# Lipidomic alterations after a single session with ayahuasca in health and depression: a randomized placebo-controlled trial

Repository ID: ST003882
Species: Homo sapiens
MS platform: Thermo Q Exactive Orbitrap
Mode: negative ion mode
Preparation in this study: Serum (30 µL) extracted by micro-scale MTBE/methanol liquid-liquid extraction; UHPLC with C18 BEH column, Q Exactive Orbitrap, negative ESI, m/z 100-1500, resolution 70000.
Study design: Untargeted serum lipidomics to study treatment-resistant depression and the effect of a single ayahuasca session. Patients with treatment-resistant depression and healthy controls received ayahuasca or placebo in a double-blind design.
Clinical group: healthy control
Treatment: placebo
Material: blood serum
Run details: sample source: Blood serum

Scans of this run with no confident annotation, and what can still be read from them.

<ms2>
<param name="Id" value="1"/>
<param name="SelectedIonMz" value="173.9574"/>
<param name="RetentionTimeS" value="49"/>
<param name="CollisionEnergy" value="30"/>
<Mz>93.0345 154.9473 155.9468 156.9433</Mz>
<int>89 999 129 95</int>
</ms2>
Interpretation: Reads as inorganic or metal-containing ion. (p = 0.65)

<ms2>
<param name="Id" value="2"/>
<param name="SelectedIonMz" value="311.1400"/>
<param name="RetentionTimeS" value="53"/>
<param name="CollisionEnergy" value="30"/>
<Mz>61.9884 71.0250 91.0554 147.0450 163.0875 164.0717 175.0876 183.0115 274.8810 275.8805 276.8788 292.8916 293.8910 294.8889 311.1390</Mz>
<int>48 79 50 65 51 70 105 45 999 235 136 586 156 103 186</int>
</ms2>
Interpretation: Ion formula C18H19N2O3-; adduct and structure open. Much of the strong signal is not assigned to this ion. The spectrum may be mixed.

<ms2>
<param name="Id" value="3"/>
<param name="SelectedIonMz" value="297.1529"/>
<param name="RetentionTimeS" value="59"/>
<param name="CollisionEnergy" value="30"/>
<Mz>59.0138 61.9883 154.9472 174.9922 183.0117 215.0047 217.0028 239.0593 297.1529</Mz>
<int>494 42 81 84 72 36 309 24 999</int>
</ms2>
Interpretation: Ion formula probably C16H25O3S-. This spectrum alone may not be enough to confirm it. (p = 0.80).
Possible structures for C16H26O3S [M-H]- (probability): 4-decan-3-ylbenzenesulfonic acid, CCCCCCCC(CC)c1ccc(S(=O)(=O)O)cc1 0.17 | none of these 0.83
Annotated peaks: 297.1529: precursor | 183.0117: C8H7O3S- (loss of C8H18) | 59.0138: C2H3O2-

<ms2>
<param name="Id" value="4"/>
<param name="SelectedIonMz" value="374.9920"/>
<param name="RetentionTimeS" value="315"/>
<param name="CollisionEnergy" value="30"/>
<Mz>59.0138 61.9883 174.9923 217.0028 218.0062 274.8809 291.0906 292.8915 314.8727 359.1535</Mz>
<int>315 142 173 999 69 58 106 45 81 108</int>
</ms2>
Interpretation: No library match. Formula candidates: C12H5F2N2O10-, score 0.15. Small ions: 59.0138 C2H3O2-.

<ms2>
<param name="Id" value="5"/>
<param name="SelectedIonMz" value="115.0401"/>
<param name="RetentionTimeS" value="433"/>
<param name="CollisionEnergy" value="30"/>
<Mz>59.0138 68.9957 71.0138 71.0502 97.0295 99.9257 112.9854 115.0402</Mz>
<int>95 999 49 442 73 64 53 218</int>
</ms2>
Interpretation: Ion C5H7O3-, likely [M-H]- of C5H8O3; structure open. The spectrum may be mixed.

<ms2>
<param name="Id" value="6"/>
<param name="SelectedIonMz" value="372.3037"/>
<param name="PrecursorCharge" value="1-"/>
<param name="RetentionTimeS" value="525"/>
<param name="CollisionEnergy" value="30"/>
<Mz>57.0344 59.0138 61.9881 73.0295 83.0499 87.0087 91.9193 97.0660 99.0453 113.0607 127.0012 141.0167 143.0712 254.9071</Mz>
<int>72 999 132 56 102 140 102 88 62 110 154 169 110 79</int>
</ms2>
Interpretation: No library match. No formula scored well. Small ions: 143.0712 C7H11O3-, 113.0607 C6H9O2-, 99.0453 C5H7O2-, 97.0660 C6H9O-, 87.0087 C3H3O3-, 83.0499 C5H7O-, 73.0295 C3H5O2-, 59.0138 C2H3O2-, 57.0344 C3H5O-.

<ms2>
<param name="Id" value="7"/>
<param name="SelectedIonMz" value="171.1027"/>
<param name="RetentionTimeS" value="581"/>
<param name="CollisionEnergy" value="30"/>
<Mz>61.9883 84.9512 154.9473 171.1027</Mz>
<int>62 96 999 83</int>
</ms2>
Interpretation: Ion formula probably C9H15O3-. Much of the strong signal is not assigned to this ion. The spectrum may be mixed.

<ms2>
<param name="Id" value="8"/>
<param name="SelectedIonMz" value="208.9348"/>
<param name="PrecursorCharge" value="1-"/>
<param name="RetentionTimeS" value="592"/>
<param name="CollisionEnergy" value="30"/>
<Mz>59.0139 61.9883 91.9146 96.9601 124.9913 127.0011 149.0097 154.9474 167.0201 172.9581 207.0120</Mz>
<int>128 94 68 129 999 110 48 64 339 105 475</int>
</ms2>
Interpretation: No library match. No formula scored well. Losses from the precursor: HCl to 172.9581.

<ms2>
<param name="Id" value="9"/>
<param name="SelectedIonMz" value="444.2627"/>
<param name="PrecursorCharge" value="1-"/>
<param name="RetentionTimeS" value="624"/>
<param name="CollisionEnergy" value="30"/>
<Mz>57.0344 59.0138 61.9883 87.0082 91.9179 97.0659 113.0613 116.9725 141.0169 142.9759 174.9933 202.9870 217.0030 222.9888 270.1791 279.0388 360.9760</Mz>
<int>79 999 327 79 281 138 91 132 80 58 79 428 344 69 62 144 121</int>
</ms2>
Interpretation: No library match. No formula scored well. Small ions: 113.0613 C6H9O2-, 97.0659 C6H9O-, 87.0082 C3H3O3-, 59.0138 C2H3O2-, 57.0344 C3H5O-.

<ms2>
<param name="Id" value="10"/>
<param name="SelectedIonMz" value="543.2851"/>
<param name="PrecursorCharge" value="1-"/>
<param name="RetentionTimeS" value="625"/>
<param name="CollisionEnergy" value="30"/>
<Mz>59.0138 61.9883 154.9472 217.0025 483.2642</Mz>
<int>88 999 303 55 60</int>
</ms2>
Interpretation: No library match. Formula candidates: C27H48N2O3PS2-, score 0.58. Small ions: 59.0138 C2H3O2-.

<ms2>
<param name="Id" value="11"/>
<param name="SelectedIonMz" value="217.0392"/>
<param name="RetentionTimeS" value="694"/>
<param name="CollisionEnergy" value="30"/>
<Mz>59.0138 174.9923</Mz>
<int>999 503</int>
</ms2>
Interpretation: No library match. Formula candidates: C5H13O7S-, score 0.16. Losses from the precursor: C3H6 to 174.9923. Small ions: 59.0138 C2H3O2-. The spectrum may be mixed.
